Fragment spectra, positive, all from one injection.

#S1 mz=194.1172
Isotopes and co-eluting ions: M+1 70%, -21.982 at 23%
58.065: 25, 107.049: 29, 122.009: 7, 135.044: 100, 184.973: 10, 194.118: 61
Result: Neutral losses: C3H9N to 135.044. RT = 729 s CE 50.

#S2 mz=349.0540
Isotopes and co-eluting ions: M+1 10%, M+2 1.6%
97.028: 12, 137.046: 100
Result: Likely Inosine-5'-monophosphate, O=c1nc[nH]c2c1ncn2C1OC(COP(=O)(O)O)C(O)C1O (C10H13N4O8P, [M+H]+). Class: Purine nucleotides. RT = 723 s CE 50.
Assigned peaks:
97.028: C5H5O2+
137.046: C5H5N4O+ (*n1cnc2c(=O)nc[nH]c21)
Structure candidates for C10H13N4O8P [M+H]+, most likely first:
Inosine-5'-monophosphate, O=c1nc[nH]c2c1ncn2C1OC(COP(=O)(O)O)C(O)C1O: 0.88
not listed: 0.12

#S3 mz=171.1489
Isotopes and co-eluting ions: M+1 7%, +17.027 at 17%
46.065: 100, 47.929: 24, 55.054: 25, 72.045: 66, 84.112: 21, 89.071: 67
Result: Likely 3-Cyclohexyl-1,1-dimethylurea, CN(C)C(=O)NC1CCCCC1 (C9H18N2O, [M+H]+). Class: Organic carbonic acids and derivatives. RT = 721 s CE 50.
Assigned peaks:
46.065: C2H8N+ (loss of C7H11NO)
55.054: C4H7+ (loss of C5H12N2O)
72.045: C3H6NO+ (loss of C6H13N)
89.071: C3H9N2O+ (loss of C6H10)
Structure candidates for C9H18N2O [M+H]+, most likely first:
3-Cyclohexyl-1,1-dimethylurea, CN(C)C(=O)NC1CCCCC1: 0.90
not listed: 0.10

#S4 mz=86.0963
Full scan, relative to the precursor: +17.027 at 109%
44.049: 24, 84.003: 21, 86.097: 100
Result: Composition C5H12N+; not identified further. A better scan would help confirm this. RT = 730 s CE 50.
Assigned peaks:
44.049: C2H6N+ (loss of C3H6)
86.097: precursor

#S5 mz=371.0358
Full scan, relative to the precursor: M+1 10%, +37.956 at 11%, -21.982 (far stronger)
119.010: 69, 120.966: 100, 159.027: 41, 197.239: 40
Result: Likely Inosine-5'-monophosphate, O=c1nc[nH]c2c1ncn2C1OC(COP(=O)(O)O)C(O)C1O (C10H13N4O8P, [M+Na]+). Some main peaks are unassigned, so the spectrum may be mixed. RT = 728 s CE 50.

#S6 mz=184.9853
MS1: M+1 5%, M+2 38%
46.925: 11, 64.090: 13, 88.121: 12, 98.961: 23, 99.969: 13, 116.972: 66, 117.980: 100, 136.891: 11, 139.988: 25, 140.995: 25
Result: Reads as inorganic or metal-containing ion. RT = 728 s CE 50.

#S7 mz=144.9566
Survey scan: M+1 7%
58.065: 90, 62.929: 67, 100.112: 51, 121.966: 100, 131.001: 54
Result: Reads as inorganic or metal-containing ion. A better scan would help confirm this. RT = 729 s CE 50.

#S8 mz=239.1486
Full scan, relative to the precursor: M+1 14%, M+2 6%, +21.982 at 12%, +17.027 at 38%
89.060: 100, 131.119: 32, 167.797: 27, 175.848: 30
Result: Ion C10H23O6+, likely [M+H]+ of C10H22O6; structure open. RT = 729 s CE 50.
Assigned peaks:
89.060: C4H9O2+ (loss of C6H14O4)
Structure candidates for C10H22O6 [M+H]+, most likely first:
pentaethylene glycol, OCCOCCOCCOCCOCCO: 0.48
not listed: 0.52

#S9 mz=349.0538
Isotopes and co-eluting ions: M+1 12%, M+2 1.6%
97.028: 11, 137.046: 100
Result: Likely Inosine-5'-monophosphate, O=c1nc[nH]c2c1ncn2C1OC(COP(=O)(O)O)C(O)C1O (C10H13N4O8P, [M+H]+). Class: Purine nucleotides. RT = 728 s CE 50.
Assigned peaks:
97.028: C5H5O2+
137.046: C5H5N4O+ (*n1cnc2c(=O)nc[nH]c21)
Structure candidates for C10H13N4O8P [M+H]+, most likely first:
Inosine-5'-monophosphate, O=c1nc[nH]c2c1ncn2C1OC(COP(=O)(O)O)C(O)C1O: 0.88
not listed: 0.12

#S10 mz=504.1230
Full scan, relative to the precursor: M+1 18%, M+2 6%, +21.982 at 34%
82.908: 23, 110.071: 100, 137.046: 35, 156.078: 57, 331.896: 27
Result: No annotation. RT = 721 s CE 50.

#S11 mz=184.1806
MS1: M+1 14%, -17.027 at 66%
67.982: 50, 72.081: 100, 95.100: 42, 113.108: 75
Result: Ion C10H22N3+, likely [M+H]+ of C10H21N3; structure open. RT = 727 s CE 50.
Assigned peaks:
72.081: C4H10N+ (loss of C6H12N2)
113.108: C6H13N2+ (loss of C4H9N)

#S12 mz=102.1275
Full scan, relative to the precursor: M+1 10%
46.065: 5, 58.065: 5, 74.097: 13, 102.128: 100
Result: Likely Triethylamine, CCN(CC)CC (C6H15N, [M+H]+). Class: Organonitrogen compounds. RT = 726 s CE 50.
Assigned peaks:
46.065: C2H8N+ (loss of C4H8)
58.065: C3H8N+ (loss of C3H8)
74.097: C4H12N+ (loss of C2H4)
102.128: precursor
Structure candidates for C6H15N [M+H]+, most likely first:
Triethylamine, CCN(CC)CC: 0.71
not listed: 0.29

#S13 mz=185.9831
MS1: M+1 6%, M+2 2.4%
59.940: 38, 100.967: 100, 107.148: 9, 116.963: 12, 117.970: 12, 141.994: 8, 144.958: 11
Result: Reads as inorganic or metal-containing ion. RT = 728 s CE 50.

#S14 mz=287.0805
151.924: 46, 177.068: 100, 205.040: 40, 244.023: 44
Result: Likely CCC1(COP(C)(=O)OC)COP(C)(=O)OC1 (C9H20O6P2, [M+H]+). RT = 725 s CE 50.

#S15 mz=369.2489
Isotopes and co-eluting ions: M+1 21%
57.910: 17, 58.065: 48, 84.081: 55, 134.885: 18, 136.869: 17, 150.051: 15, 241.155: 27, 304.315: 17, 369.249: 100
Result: Ion formula probably C18H33N4O4+. A better scan would help confirm this. RT = 721 s CE 50.
Assigned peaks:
58.065: C3H8N+
84.081: C5H10N+
150.051: C3H8N3O4+
241.155: C12H21N2O3+ (loss of C6H12N2O)
369.249: precursor

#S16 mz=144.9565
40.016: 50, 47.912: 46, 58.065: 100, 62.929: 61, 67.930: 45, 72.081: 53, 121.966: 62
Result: Reads as inorganic or metal-containing ion. A better scan would help confirm this. RT = 723 s CE 50.

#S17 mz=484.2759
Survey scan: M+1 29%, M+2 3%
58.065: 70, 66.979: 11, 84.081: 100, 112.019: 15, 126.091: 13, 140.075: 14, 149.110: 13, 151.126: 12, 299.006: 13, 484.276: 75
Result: Unknown. RT = 729 s CE 50.

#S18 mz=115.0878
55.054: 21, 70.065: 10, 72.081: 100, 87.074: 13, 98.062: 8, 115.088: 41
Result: Unknown. The spectrum may be mixed. RT = 728 s CE 50.

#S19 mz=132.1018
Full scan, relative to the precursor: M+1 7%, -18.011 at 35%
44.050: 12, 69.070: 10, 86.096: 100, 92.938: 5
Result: [M+H]+ of C6H13NO2; probably Leucine, CC(C)CC(N)C(=O)O or a near isomer. Class: Carboxylic acids and derivatives. RT = 726 s CE 50.
Assigned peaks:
44.050: C2H6N+ (loss of C4H8O2)
69.070: C5H9+ (loss of CH5NO2)
86.096: C5H12N+ (loss of CH2O2)
Structure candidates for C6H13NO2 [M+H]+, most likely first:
Leucine, CC(C)CC(N)C(=O)O: 0.82
not listed: 0.18

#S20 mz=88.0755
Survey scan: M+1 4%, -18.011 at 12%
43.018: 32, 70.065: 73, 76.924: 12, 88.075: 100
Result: Ion C4H10NO+, likely [M+H]+ of C4H9NO; structure open. RT = 725 s CE 50.
Assigned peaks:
43.018: C2H3O+ (loss of C2H7N)
70.065: C4H8N+ (loss of H2O)
88.075: precursor
Structure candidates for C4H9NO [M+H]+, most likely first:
3-aminobut-3-en-2-ol, C=C(N)C(C)O: 0.10
2-(1-Aziridinyl)ethanol, OCCN1CC1: 0.05
(1-methylaziridin-2-yl)methanol, CN1CC1CO: 0.04
not listed: 0.81

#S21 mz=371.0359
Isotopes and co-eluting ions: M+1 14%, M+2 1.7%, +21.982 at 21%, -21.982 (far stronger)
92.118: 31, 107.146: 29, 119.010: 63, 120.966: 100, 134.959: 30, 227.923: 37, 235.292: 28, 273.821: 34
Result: Composition C10H13N4NaO8P+; not identified further. A better scan would help confirm this. Some main peaks are unassigned, so the spectrum may be mixed. RT = 724 s CE 50.

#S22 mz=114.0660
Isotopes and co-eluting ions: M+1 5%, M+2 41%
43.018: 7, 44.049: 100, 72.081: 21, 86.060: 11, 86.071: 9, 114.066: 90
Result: Likely Creatinine, CN1CC(=O)NC1=N (C4H7N3O, [M+H]+). Class: Carboxylic acids and derivatives. RT = 726 s CE 50.
Assigned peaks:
43.018: C2H3O+ (loss of C2H5N3)
44.049: C2H6N+ (loss of C2H2N2O)
86.071: C3H8N3+ (loss of CO)
114.066: precursor
Structure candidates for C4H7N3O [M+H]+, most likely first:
Creatinine, CN1CC(=O)NC1=N: 0.87
not listed: 0.13

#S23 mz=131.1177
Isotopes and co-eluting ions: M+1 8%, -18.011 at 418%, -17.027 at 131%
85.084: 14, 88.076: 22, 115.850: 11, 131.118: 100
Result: Composition C6H15N2O+; not identified further. RT = 729 s CE 50.

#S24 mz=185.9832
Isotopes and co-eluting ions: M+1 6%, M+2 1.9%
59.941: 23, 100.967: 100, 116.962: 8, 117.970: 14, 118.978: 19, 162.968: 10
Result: Reads as inorganic or metal-containing ion. RT = 724 s CE 50.

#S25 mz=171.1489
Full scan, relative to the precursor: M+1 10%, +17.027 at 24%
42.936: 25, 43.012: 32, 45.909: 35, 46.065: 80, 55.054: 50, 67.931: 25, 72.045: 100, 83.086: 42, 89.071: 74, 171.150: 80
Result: Likely 3-Cyclohexyl-1,1-dimethylurea, CN(C)C(=O)NC1CCCCC1 (C9H18N2O, [M+H]+). Class: Organic carbonic acids and derivatives. RT = 725 s CE 50.
Assigned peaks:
46.065: C2H8N+ (loss of C7H11NO)
55.054: C4H7+ (loss of C5H12N2O)
72.045: C3H6NO+ (loss of C6H13N)
83.086: C6H11+ (*C1CCCCC1)
89.071: C3H9N2O+ (loss of C6H10)
171.150: precursor
Structure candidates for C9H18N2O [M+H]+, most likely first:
3-Cyclohexyl-1,1-dimethylurea, CN(C)C(=O)NC1CCCCC1: 0.90
not listed: 0.10

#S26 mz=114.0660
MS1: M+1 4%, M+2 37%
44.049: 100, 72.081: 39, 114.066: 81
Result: Ion C4H8N3O+, likely [M+H]+ of C4H7N3O; structure open. A better scan would help confirm this. RT = 722 s CE 50.
Assigned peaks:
44.049: C2H6N+ (loss of C2H2N2O)
114.066: precursor
Structure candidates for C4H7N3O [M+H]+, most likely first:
Creatinine, CN1CC(=O)NC1=N: 0.31
not listed: 0.69

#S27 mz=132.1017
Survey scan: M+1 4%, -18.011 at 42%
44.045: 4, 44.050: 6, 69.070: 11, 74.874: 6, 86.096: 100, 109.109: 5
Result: [M+H]+ of C6H13NO2; probably Leucine, CC(C)CC(N)C(=O)O or a near isomer. Class: Carboxylic acids and derivatives. RT = 722 s CE 50.
Assigned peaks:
44.050: C2H6N+ (loss of C4H8O2)
69.070: C5H9+ (loss of CH5NO2)
86.096: C5H12N+ (loss of CH2O2)
Structure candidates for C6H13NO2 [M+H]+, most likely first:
Leucine, CC(C)CC(N)C(=O)O: 0.81
not listed: 0.19

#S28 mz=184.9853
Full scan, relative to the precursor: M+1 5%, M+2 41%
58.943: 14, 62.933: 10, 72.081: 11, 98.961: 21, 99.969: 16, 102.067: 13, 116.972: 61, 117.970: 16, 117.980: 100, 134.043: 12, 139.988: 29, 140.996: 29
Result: Reads as inorganic or metal-containing ion. RT = 724 s CE 50.

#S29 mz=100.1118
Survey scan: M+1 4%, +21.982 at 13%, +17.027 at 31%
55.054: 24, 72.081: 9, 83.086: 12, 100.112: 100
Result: Ion C6H14N+, likely [M+H]+ of C6H13N; structure open. Class: Organonitrogen compounds. RT = 721 s CE 50.
Assigned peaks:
55.054: C4H7+ (loss of C2H7N)
72.081: C4H10N+ (loss of C2H4)
83.086: C6H11+ (loss of NH3)
100.112: precursor
Structure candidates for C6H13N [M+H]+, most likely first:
Cyclohexylamine, NC1CCCCC1: 0.12
2,2,3,3-tetramethylaziridine, CC1(C)NC1(C)C: 0.04
not listed: 0.84

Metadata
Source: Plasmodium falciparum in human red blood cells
Acquired on: Thermo Orbitrap Exploris 240
This injection: material: red blood cells; health: infected; time: 8 h; dose: 41 µM; strain: PfD7-GFP; chromatography: HILIC; Atlantis Premier BEH Z-HILIC (100 x 2.1mm, 1.7um)
Data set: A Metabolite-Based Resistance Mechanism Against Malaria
